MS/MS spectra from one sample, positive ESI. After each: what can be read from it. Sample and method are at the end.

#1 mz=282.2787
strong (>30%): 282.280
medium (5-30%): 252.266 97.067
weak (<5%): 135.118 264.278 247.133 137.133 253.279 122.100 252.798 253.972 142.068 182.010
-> Best ion formula, uncertain: C18H36NO+. This scan alone may not settle the call. Eluted at 5.5 min.

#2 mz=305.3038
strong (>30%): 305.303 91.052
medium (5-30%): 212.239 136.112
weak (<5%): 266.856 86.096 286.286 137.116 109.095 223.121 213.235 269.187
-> Best ion formula, uncertain: C21H38N+. The selected precursor is its M+1 isotope peak. Eluted at 5.5 min.

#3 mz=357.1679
strong (>30%): 237.113 [C13H17O4+] 119.048 [C8H7O+]
medium (5-30%): 91.054 [C7H7+] 238.121 [C13H18O4+•] 219.104 101.057 255.220 271.152
-> Ion C21H25O5+, likely [M+H]+ of C21H24O5; structure open. (p = 0.77). Eluted at 5.5 min.

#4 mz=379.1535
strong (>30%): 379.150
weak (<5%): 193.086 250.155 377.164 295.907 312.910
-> Best ion formula, uncertain: C21H24NaO5+. This ion alone may not settle the call. Eluted at 5.5 min.

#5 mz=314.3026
strong (>30%): 296.293 [C19H38NO+ (loss of H2O)]
medium (5-30%): 314.304 [C19H40NO2+ precursor] 297.304 295.149 121.102 [C9H13+] 210.195 298.320 279.241 168.036 181.094 231.208
weak (<5%): 278.288 275.160
-> Ion C19H40NO2+, likely [M+H]+ of C19H39NO2; structure open. This scan alone may not settle the call. (p = 0.79). Eluted at 5.7 min.

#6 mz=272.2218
strong (>30%): 90.054 [C3H8NO2+] 272.222 [C15H30NO3+ precursor]
weak (<5%): 183.178
-> Tentatively N-Dodecanoyl-N-methylglycine, CCCCCCCCCCCC(=O)N(C)CC(=O)O or a related isomer (C15H29NO3, [M+H]+). Likely class: Carboxylic acids and derivatives. (p = 0.67). Eluted at 5.7 min.
Chance of each structure for C15H29NO3 [M+H]+: N-Dodecanoyl-N-methylglycine, CCCCCCCCCCCC(=O)N(C)CC(=O)O, p=67% | 2-(dodecanoylamino)propanoic acid, CCCCCCCCCCCC(=O)NC(C)C(=O)O, p=6% | something else, p=27%

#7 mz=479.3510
strong (>30%): 296.294 [C19H38NO+] 479.352 [C24H51N2O5S+ precursor]
medium (5-30%): 297.300
weak (<5%): 298.299
-> Tentatively CCCCCCCCCCCCCCCC(=O)NCCC[N+](C)(C)CC(O)CS(=O)(=O)[O-] or a related isomer (C24H50N2O5S, [M+H]+). This scan alone may not settle the call. (p = 0.66). Eluted at 5.8 min.
Chance of each structure for C24H50N2O5S [M+H]+: CCCCCCCCCCCCCCCC(=O)NCCC[N+](C)(C)CC(O)CS(=O)(=O)[O-], p=66% | something else, p=34%

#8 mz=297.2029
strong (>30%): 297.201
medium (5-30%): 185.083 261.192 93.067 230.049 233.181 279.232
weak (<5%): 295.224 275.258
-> Ion formula C15H30NaO4+; adduct and structure open. This ion alone may not settle the call. Eluted at 5.8 min.

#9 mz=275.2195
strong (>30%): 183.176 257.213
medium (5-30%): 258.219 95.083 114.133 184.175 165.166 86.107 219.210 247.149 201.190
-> Ion formula C15H31O4+; adduct and structure open. This scan alone may not settle the call. Eluted at 5.8 min.

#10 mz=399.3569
strong (>30%): 296.296 [C19H38NO+]
medium (5-30%): 297.298 399.359 [C23H47N2O3+ precursor]
-> Likely pendecamaine, CCCCCCCCCCCCCCCC(=O)NCCC[N+](C)(C)CC(=O)[O-] or a close isomer (C23H46N2O3, [M+H]+). This scan alone may not settle the call. (p = 0.76). Eluted at 5.8 min.
Chance of each structure for C23H46N2O3 [M+H]+: pendecamaine, CCCCCCCCCCCCCCCC(=O)NCCC[N+](C)(C)CC(=O)[O-], p=76% | something else, p=24%

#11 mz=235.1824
strong (>30%): 235.181 [C14H23N2O+ precursor]
medium (5-30%): 86.096 [C5H12N+]
weak (<5%): 230.010 87.100
-> Best ion formula, uncertain: C14H23N2O+. This scan alone may not settle the call. (p = 0.69). Eluted at 5.9 min.

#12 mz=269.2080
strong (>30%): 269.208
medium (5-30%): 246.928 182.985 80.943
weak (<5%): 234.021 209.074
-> Best ion formula, uncertain: C14H30NaO3+. This ion alone may not settle the call. Eluted at 5.9 min.

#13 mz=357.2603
strong (>30%): 357.261 [C18H38NaO5+ precursor]
medium (5-30%): 107.069 [C4H11O3+] 137.020 350.893
weak (<5%): 342.235 189.017 109.095 321.276 108.059
-> Tentatively 2-[2-[2-(2-decoxyethoxy)ethoxy]ethoxy]ethanol, CCCCCCCCCCOCCOCCOCCOCCO or a related isomer (C18H38O5, [M+Na]+). Likely class: Organooxygen compounds. This ion alone may not settle the call. (p = 0.51). Eluted at 5.9 min.

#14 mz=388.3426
strong (>30%): 388.342 [C22H46NO4+ precursor] 283.263 [C18H35O2+]
medium (5-30%): 132.101 [C6H14NO2+] 284.264
weak (<5%): 133.104 114.090 [C6H12NO+]
-> Likely 2-[bis(2-hydroxyethyl)amino]ethyl hexadecanoate, CCCCCCCCCCCCCCCC(=O)OCCN(CCO)CCO or a close isomer (C22H45NO4, [M+H]+). Likely class: Fatty Acyls. (p = 0.71). Eluted at 5.9 min.
Chance of each structure for C22H45NO4 [M+H]+: 2-[bis(2-hydroxyethyl)amino]ethyl hexadecanoate, CCCCCCCCCCCCCCCC(=O)OCCN(CCO)CCO, p=71% | something else, p=29%

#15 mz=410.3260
strong (>30%): 410.324 [C22H45NNaO4+ precursor]
medium (5-30%): 132.101 [C6H14NO2+]
weak (<5%): 153.056 208.180 371.159 315.843 311.217 [C16H32NaO4+ (loss of C6H13N)] 308.298
-> Tentatively 2-[bis(2-hydroxyethyl)amino]ethyl hexadecanoate, CCCCCCCCCCCCCCCC(=O)OCCN(CCO)CCO or a related isomer (C22H45NO4, [M+Na]+). Likely class: Fatty Acyls. This ion alone may not settle the call. (p = 0.63). Eluted at 5.9 min.

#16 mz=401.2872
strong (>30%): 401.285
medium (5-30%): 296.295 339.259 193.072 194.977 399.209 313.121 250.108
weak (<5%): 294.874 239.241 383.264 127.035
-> Ion formula C20H42NaO6+; adduct and structure open. This ion alone may not settle the call. Eluted at 5.9 min.

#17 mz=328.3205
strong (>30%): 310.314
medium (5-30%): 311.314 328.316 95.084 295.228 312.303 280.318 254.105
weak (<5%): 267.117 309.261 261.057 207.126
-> Ion formula C20H42NO2+; adduct and structure open. Eluted at 6.0 min.

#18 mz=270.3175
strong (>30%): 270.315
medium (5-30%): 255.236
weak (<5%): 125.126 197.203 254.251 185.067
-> Best ion formula, uncertain: C18H40N+. This scan alone may not settle the call. Eluted at 6.1 min.

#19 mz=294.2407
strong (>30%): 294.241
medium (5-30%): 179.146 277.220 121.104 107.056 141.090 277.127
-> Ion formula C18H32NO2+; adduct and structure open. This scan alone may not settle the call. Eluted at 6.1 min.

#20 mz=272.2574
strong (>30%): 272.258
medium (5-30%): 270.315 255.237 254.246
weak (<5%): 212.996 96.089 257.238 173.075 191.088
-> Ion formula C16H34NO2+; adduct and structure open. This scan alone may not settle the call. Eluted at 6.1 min.

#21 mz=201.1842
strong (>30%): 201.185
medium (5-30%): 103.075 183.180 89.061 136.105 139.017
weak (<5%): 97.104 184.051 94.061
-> Tentatively Dodecanoic acid, CCCCCCCCCCCC(=O)O or a related isomer (C12H24O2, [M+H]+). Eluted at 6.3 min.

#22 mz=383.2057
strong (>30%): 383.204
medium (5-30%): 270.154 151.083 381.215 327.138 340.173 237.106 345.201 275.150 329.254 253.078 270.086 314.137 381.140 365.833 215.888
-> Best ion formula, uncertain: C18H32NaO7+. This scan alone may not settle the call. Some main peaks are unassigned, so the spectrum may be mixed. Eluted at 6.3 min.

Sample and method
Organism or sample type: Homo sapiens
Mass spectrometer: maXis
Preparation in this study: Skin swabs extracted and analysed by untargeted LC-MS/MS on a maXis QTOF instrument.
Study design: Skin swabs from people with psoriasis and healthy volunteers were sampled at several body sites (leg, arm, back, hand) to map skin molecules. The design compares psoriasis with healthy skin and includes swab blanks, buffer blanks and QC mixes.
Material: skin swab
Clinical group: healthy
Study: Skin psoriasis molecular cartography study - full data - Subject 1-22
